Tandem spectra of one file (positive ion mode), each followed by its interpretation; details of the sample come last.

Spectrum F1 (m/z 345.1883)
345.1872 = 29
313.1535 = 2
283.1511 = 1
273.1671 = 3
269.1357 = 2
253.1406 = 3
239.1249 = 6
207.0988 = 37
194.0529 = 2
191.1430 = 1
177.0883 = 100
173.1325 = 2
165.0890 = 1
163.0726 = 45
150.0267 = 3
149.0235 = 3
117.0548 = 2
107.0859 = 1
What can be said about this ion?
Ion C15H30NaO7+, likely [M+Na]+ of C15H30O7; structure open. Another ion of the same compound would help confirm this. (p = 0.75). RT 5.9 min.
Assigned peaks: 345.1872: C15H30NaO7+ (precursor); 239.1249: C11H20NaO4+

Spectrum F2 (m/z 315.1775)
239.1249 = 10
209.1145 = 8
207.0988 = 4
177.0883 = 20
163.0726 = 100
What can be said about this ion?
Tentative composition C12H23N6O4+. Another ion of the same compound would help confirm this. (p = 0.76). RT 5.7 min.
Assigned peaks: 239.1249: C9H15N6O2+ (loss of C3H8O2); 209.1145: C8H13N6O+; 163.0726: C6H7N6+

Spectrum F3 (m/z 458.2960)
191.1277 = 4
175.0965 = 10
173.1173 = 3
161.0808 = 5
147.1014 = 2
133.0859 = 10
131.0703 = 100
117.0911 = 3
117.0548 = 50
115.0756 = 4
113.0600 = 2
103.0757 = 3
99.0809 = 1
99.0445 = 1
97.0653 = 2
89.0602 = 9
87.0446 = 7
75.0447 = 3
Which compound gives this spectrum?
Ion C20H44NO10+, likely [M+NH4]+ of C20H40O10; structure open. (p = 0.81). RT 5.7 min.
Assigned peaks: 175.0965: C8H15O4+; 161.0808: C7H13O4+; 133.0859: C6H13O3+; 131.0703: C6H11O3+; 117.0548: C5H9O3+; 89.0602: C4H9O2+; 87.0446: C4H7O2+

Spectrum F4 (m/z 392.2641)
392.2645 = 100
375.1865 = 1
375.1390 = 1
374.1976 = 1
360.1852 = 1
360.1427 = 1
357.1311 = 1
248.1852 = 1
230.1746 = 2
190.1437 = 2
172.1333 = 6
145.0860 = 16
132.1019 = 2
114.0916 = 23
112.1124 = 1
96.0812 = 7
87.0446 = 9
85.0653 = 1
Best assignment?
Low-mass fragments fit 172.1333 C9H18NO2+, 145.0860 C7H13O3+, 132.1019 C6H14NO2+, 114.0916 C6H12NO+, 96.0812 C6H10N+, 85.0653 C5H9O+. No confident formula. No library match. RT 5.5 min.

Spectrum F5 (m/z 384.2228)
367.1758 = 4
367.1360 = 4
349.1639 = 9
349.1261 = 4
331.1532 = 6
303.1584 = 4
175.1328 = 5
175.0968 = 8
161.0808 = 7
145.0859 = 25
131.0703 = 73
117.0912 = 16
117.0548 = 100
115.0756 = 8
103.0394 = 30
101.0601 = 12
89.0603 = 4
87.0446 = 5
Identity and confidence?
Ion C16H34NO9+, likely [M+NH4]+ of C16H30O9; structure open. (p = 0.75). RT 5.8 min.
Assigned peaks: 175.1328: C9H19O3+; 175.0968: C8H15O4+; 161.0808: C7H13O4+; 145.0859: C7H13O3+; 131.0703: C6H11O3+; 117.0912: C6H13O2+; 117.0548: C5H9O3+; 115.0756: C6H11O2+; 103.0394: C4H7O3+; 101.0601: C5H9O2+; 89.0603: C4H9O2+; 87.0446: C4H7O2+
Structure candidates for C16H30O9 [M+NH4]+, most likely first: CCOC(=O)COCCOCCOCCOCCOCC(=O)OCC (9%); COC(=O)CCOCCOCCOCCOCCOCCC(=O)OC (4%); none of these (87%)

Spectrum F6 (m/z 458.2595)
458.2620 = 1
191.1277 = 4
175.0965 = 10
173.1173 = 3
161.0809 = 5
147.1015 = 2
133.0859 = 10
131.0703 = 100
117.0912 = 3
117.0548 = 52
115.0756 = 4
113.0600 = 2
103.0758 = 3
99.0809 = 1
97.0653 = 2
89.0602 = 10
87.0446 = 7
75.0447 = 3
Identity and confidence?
Tentatively COC(=O)CCOCCOCCOCCOCCOCCOCCOCC(=O)OC or a related isomer (C19H36O11, [M+NH4]+). Likely class: Carboxylic acids and derivatives. (p = 0.51). RT 5.7 min.
Assigned peaks: 458.2620: C19H40NO11+ (precursor); 175.0965: C8H15O4+; 161.0809: C7H13O4+; 133.0859: C6H13O3+; 131.0703: C6H11O3+; 117.0548: C5H9O3+; 89.0602: C4H9O2+; 87.0446: C4H7O2+
Structure candidates, most likely first: NOCCOCCOCCOCCOCCOCCOCCOCCOCCC(=O)O as [M+H]+ (11%); COC(=O)CCOCCOCCOCCOCCOCCOCCOCC(=O)OC as [M+NH4]+ (4%); none of these (85%)

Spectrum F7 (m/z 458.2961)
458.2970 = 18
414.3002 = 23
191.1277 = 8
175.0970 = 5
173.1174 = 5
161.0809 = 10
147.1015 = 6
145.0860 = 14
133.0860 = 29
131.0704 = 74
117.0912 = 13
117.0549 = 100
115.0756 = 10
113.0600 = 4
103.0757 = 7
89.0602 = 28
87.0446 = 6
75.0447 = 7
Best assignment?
Ion C20H44NO10+, likely [M+NH4]+ of C20H40O10; structure open. (p = 0.81). RT 5.9 min.
Assigned peaks: 458.2970: C20H44NO10+ (precursor); 191.1277: C9H19O4+; 175.0970: C8H15O4+; 173.1174: C9H17O3+; 161.0809: C7H13O4+; 147.1015: C7H15O3+; 145.0860: C7H13O3+; 133.0860: C6H13O3+; 131.0704: C6H11O3+; 117.0912: C6H13O2+; 117.0549: C5H9O3+; 115.0756: C6H11O2+; 113.0600: C6H9O2+; 103.0757: C5H11O2+; 89.0602: C4H9O2+; 87.0446: C4H7O2+; 75.0447: C3H7O2+

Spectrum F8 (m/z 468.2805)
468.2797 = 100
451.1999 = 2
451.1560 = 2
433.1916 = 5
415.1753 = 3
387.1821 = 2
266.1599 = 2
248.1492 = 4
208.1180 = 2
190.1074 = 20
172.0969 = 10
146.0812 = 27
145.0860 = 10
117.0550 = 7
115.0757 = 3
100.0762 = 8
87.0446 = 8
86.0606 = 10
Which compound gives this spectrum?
Candidate ion formulas, none certain: C21H42NO10+ (score 0.53, explains 61%). If C21H42NO10+: fragments: 266.1599 C11H24NO6+, 248.1492 C11H22NO5+, 208.1180 C8H18NO5+, 190.1074 C8H16NO4+, 172.0969 C8H14NO3+, 145.0860 C7H13O3+, 117.0550 C5H9O3+, 115.0757 C6H11O2+, 87.0446 C4H7O2+. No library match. RT 5.9 min.

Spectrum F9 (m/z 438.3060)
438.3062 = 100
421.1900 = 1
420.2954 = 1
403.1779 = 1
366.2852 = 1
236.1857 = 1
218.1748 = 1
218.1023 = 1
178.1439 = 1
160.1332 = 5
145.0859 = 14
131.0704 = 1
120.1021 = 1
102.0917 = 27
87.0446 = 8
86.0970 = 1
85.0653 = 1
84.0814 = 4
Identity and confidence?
Tentative composition C21H44NO8+. Another ion of the same compound would help confirm this. (p = 0.59). RT 5.9 min.
Assigned peaks: 438.3062: C21H44NO8+ (precursor); 366.2852: C18H40NO6+ (loss of C3H4O2); 236.1857: C11H26NO4+; 218.1023: C9H16NO5+; 178.1439: C8H20NO3+; 160.1332: C8H18NO2+; 145.0859: C7H13O3+; 131.0704: C6H11O3+; 120.1021: C5H14NO2+; 102.0917: C5H12NO+; 87.0446: C4H7O2+; 85.0653: C5H9O+; 84.0814: C5H10N+

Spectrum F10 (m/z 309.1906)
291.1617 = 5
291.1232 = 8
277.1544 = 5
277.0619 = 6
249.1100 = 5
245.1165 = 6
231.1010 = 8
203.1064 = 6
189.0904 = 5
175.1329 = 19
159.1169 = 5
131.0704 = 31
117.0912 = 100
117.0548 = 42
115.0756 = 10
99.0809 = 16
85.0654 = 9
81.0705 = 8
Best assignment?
Ion C14H29O7+, likely [M+H]+ of C14H28O7; structure open. (p = 0.71). RT 5.4 min.
Assigned peaks: 175.1329: C9H19O3+; 159.1169: C12H15+; 131.0704: C6H11O3+; 117.0912: C6H13O2+; 117.0548: C5H9O3+; 115.0756: C6H11O2+; 99.0809: C6H11O+; 85.0654: C5H9O+; 81.0705: C6H9+

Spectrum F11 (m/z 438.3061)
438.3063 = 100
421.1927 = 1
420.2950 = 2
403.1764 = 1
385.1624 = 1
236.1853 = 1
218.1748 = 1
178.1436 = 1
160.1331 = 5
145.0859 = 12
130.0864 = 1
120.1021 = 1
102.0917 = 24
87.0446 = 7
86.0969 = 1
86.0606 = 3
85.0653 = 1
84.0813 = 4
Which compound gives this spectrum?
Tentative composition C21H44NO8+. Another ion of the same compound would help confirm this. (p = 0.56). RT 5.8 min.
Assigned peaks: 438.3063: C21H44NO8+ (precursor); 420.2950: C21H42NO7+ (loss of H2O); 218.1748: C11H24NO3+; 178.1436: C8H20NO3+; 160.1331: C8H18NO2+; 145.0859: C7H13O3+; 130.0864: C6H12NO2+; 102.0917: C5H12NO+; 87.0446: C4H7O2+; 86.0969: C5H12N+; 86.0606: C4H8NO+; 85.0653: C5H9O+; 84.0813: C5H10N+

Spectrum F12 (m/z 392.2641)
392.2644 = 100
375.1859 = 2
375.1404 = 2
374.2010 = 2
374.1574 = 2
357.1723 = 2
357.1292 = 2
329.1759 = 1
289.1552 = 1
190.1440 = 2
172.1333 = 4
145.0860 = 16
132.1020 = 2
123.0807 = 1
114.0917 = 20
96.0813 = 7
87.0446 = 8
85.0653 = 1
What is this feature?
Tentative composition C19H38NO7+. The call may need more than this one scan. (p = 0.60). RT 5.7 min.
Assigned peaks: 392.2644: C19H38NO7+ (precursor); 190.1440: C9H20NO3+; 172.1333: C9H18NO2+; 145.0860: C7H13O3+; 123.0807: C8H11O+; 87.0446: C4H7O2+; 85.0653: C5H9O+

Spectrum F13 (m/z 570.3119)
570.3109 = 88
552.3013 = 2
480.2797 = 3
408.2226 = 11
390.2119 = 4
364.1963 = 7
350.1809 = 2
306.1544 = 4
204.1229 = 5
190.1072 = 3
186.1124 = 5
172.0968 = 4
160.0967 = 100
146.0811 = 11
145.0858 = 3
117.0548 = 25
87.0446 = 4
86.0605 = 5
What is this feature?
Candidate ion formulas, none certain: C25H48NO13+ (score 0.88, explains 100%). If C25H48NO13+: fragment formulas: 408.2226 C18H34NO9+, 364.1963 C16H30NO8+, 306.1544 C13H24NO7+, 204.1229 C9H18NO4+, 186.1124 C9H16NO3+, 172.0968 C8H14NO3+, 160.0967 C7H14NO3+, 146.0811 C6H12NO3+, 117.0548 C5H9O3+, 86.0605 C4H8NO+. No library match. RT 6.1 min.

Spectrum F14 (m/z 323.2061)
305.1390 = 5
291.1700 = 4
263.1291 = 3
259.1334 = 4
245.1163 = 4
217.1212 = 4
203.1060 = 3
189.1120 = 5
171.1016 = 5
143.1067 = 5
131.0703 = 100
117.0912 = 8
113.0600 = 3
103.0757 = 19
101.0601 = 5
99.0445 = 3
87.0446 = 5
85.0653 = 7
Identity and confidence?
Ion C15H31O7+, likely [M+H]+ of C15H30O7; structure open. (p = 0.80). RT 5.6 min.
Assigned peaks: 189.1120: C9H17O4+; 171.1016: C9H15O3+; 143.1067: C8H15O2+; 131.0703: C6H11O3+; 117.0912: C6H13O2+; 103.0757: C5H11O2+; 101.0601: C5H9O2+; 87.0446: C4H7O2+; 85.0653: C5H9O+

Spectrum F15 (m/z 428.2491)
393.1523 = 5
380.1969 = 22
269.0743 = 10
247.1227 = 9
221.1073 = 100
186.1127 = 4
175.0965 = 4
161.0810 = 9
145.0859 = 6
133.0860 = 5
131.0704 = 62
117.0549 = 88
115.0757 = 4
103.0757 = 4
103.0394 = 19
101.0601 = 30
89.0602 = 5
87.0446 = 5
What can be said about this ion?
Ion C18H38NO10+, likely [M+NH4]+ of C18H34O10; structure open. A better scan would help confirm this. (p = 0.78). RT 5.9 min.
Assigned peaks: 186.1127: C9H16NO3+; 161.0810: C7H13O4+; 145.0859: C7H13O3+; 133.0860: C6H13O3+; 131.0704: C6H11O3+; 117.0549: C5H9O3+; 103.0394: C4H7O3+; 101.0601: C5H9O2+; 89.0602: C4H9O2+; 87.0446: C4H7O2+
Structure candidates for C18H34O10 [M+NH4]+, most likely first: CCOC(=O)COCCOCCOCCOCCOCCOCC(=O)OCC (17%); COC(=O)CCOCCOCCOCCOCCOCCOCCC(=O)OC (6%); O=CCOCCOCCOCCOCCOCCOCCOCCOCC=O (5%); none of these (72%)

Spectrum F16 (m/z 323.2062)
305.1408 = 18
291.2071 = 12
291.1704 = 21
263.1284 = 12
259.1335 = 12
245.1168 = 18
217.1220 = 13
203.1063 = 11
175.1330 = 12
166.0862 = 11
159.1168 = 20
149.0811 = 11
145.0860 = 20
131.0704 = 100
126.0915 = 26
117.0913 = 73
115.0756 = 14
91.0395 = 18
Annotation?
Ion C15H31O7+, likely [M+H]+ of C15H30O7; structure open. A better scan would help confirm this. (p = 0.72). RT 5.9 min.
Assigned peaks: 175.1330: C9H19O3+; 159.1168: C12H15+; 149.0811: C6H13O4+; 145.0860: C7H13O3+; 131.0704: C6H11O3+; 117.0913: C6H13O2+; 115.0756: C6H11O2+; 91.0395: C3H7O3+

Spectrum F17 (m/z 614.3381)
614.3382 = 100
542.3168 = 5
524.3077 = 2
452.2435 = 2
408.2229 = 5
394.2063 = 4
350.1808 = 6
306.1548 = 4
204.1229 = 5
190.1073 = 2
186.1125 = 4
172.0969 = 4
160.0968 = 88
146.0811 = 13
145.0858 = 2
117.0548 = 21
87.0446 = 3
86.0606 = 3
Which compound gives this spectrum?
Tentative composition C27H52NO14+. (p = 0.64). RT 6.0 min.
Assigned peaks: 614.3382: C27H52NO14+ (precursor); 542.3168: C24H48NO12+ (loss of C3H4O2); 408.2229: C18H34NO9+; 394.2063: C17H32NO9+; 350.1808: C15H28NO8+; 306.1548: C13H24NO7+; 204.1229: C9H18NO4+; 186.1125: C9H16NO3+; 172.0969: C8H14NO3+; 160.0968: C7H14NO3+; 146.0811: C6H12NO3+; 117.0548: C5H9O3+

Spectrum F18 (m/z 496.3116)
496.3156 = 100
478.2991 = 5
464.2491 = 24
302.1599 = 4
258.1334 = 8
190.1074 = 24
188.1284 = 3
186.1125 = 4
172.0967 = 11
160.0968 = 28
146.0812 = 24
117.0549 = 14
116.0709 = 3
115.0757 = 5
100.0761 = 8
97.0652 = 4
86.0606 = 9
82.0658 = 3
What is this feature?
Low-mass fragments fit 172.0967 C8H14NO3+, 160.0968 C7H14NO3+, 146.0812 C6H12NO3+, 117.0549 C5H9O3+, 116.0709 C5H10NO2+, 115.0757 C6H11O2+, 100.0761 C5H10NO+, 97.0652 C6H9O+. No confident formula. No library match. RT 5.6 min.

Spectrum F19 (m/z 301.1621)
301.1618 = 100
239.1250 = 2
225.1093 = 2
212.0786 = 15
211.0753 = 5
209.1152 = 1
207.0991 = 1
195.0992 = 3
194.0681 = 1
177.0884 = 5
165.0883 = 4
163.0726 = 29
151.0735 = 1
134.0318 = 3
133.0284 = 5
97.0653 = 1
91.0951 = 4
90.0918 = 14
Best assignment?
Ion C11H21N6O4+, likely [M+H]+ of C11H20N6O4; structure open. A better scan would help confirm this. (p = 0.86). RT 5.8 min.
Assigned peaks: 301.1618: C11H21N6O4+ (precursor); 239.1250: C9H15N6O2+ (loss of C2H6O2); 225.1093: C8H13N6O2+ (loss of C3H8O2); 212.0786: C7H10N5O3+ (loss of C4H11NO); 207.0991: C8H11N6O+ (loss of C3H10O3); 195.0992: C7H11N6O+; 165.0883: C6H9N6+; 163.0726: C6H7N6+; 90.0918: C4H12NO+
Structure candidates, most likely first: COCNc1nc(N(CO)COC)nc(N(CO)COC)n1 as [M+H-H2O]+ (15%); COCNc1nc(NC(C)=O)nc(N(COC)COC)n1 as [M+H]+ (6%); COCN(CO)c1nc(NCO)nc(N(COC)COC)n1 as [M+H-H2O]+ (5%); COCNc1nc(N(C)COC)nc(N(C=O)COC)n1 as [M+H]+ (3%); none of these (71%)

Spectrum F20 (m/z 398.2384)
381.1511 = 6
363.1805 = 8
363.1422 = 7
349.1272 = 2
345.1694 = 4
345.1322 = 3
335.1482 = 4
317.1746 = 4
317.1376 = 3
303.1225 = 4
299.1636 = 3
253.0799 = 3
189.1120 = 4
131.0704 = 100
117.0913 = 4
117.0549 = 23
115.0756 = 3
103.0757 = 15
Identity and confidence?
Tentative composition C17H36NO9+. (p = 0.65). RT 6.0 min.
Assigned peaks: 189.1120: C9H17O4+; 131.0704: C6H11O3+; 117.0549: C5H9O3+; 103.0757: C5H11O2+

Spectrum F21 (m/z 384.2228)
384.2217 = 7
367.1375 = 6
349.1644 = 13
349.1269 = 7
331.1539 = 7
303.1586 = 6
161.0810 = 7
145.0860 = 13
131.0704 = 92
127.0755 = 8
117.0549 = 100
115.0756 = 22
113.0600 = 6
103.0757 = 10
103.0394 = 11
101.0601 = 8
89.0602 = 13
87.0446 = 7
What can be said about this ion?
Ion C16H34NO9+, likely [M+NH4]+ of C16H30O9; structure open. (p = 0.74). RT 5.7 min.
Assigned peaks: 384.2217: C16H34NO9+ (precursor); 161.0810: C7H13O4+; 145.0860: C7H13O3+; 131.0704: C6H11O3+; 127.0755: C7H11O2+; 117.0549: C5H9O3+; 115.0756: C6H11O2+; 113.0600: C6H9O2+; 103.0757: C5H11O2+; 103.0394: C4H7O3+; 101.0601: C5H9O2+; 89.0602: C4H9O2+; 87.0446: C4H7O2+
Structure candidates for C16H30O9 [M+NH4]+, most likely first: CCOC(=O)COCCOCCOCCOCCOCC(=O)OCC (9%); COC(=O)CCOCCOCCOCCOCCOCCC(=O)OC (4%); none of these (87%)

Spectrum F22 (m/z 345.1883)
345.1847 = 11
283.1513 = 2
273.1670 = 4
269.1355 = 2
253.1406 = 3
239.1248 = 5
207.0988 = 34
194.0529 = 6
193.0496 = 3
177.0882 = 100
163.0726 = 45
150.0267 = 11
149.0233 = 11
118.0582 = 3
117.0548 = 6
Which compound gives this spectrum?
Ion C15H30NaO7+, likely [M+Na]+ of C15H30O7; structure open. Another ion of the same compound would help confirm this. (p = 0.77). RT 5.8 min.
Assigned peaks: 345.1847: C15H30NaO7+ (precursor); 273.1670: C12H26NaO5+ (loss of C3H4O2); 239.1248: C11H20NaO4+; 117.0548: C5H9O3+

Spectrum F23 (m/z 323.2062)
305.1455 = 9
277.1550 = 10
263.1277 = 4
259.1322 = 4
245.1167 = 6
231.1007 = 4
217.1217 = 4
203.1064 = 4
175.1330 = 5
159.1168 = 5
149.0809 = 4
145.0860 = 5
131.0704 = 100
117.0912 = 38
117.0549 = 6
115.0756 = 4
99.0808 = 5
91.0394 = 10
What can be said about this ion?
Tentative composition C15H31O7+. (p = 0.59). RT 6.0 min.
Assigned peaks: 175.1330: C9H19O3+; 159.1168: C12H15+; 149.0809: C6H13O4+; 145.0860: C7H13O3+; 131.0704: C6H11O3+; 117.0912: C6H13O2+; 117.0549: C5H9O3+; 99.0808: C6H11O+; 91.0394: C3H7O3+

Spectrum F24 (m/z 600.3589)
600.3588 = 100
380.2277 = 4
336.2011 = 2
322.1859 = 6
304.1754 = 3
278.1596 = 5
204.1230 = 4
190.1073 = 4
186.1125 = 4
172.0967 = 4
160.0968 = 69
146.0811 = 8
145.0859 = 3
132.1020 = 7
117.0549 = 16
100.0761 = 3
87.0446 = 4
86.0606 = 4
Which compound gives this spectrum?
Candidate ion formulas, none certain: C27H54NO13+ (score 0.68, explains 91%). If C27H54NO13+: peaks explained: 380.2277 C17H34NO8+, 322.1859 C14H28NO7+, 278.1596 C12H24NO6+, 204.1230 C9H18NO4+, 190.1073 C8H16NO4+, 186.1125 C9H16NO3+, 172.0967 C8H14NO3+, 160.0968 C7H14NO3+, 146.0811 C6H12NO3+, 145.0859 C7H13O3+, 132.1020 C6H14NO2+, 117.0549 C5H9O3+, 87.0446 C4H7O2+, 86.0606 C4H8NO+. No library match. RT 6.0 min.

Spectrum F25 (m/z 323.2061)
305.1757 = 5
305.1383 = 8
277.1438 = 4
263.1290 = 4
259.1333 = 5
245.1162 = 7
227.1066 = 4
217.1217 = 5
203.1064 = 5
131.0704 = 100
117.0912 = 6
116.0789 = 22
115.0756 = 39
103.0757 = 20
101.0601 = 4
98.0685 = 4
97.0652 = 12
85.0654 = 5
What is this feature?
Ion C15H31O7+, likely [M+H]+ of C15H30O7; structure open. (p = 0.80). RT 5.7 min.
Assigned peaks: 131.0704: C6H11O3+; 117.0912: C6H13O2+; 115.0756: C6H11O2+; 103.0757: C5H11O2+; 101.0601: C5H9O2+; 97.0652: C6H9O+; 85.0654: C5H9O+

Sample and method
Source given for the study: environmental samples
MS platform: Q Exactive
Preparation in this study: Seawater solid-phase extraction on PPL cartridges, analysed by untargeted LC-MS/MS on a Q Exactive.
Extract: PPL solid-phase extraction
Material: coastal sea water DOM
Title: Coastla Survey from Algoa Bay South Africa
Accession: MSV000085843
